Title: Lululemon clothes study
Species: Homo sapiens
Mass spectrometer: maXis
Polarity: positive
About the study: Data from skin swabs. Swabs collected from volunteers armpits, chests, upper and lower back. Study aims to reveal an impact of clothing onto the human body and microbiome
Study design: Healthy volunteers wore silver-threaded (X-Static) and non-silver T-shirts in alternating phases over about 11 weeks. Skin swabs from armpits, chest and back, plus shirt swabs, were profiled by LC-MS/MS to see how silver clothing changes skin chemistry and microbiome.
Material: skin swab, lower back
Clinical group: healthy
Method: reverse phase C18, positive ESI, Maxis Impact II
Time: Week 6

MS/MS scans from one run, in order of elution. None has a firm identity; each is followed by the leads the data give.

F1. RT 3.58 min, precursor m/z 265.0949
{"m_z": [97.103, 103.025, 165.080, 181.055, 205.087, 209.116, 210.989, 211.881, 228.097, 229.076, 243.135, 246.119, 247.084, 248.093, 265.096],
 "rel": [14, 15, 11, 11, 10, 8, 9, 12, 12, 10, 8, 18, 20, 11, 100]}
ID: Ion formula probably C16H13N2O2+. This scan alone may not settle the call.

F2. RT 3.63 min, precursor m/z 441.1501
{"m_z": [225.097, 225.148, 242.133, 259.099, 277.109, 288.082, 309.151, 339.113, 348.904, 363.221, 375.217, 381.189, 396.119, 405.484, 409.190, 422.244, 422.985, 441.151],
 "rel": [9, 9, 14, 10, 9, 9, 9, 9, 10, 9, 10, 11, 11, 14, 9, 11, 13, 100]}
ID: Composition C22H26NaO8+; not identified further. This ion alone may not settle the call.

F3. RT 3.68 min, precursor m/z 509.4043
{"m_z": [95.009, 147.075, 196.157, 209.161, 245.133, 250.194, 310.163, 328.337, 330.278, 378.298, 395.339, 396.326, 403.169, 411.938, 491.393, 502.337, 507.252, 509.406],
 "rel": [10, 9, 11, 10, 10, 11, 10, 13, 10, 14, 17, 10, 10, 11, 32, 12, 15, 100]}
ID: Neutral losses: H2O to 491.393. Small ions: 147.075 C5H11N2O3+.
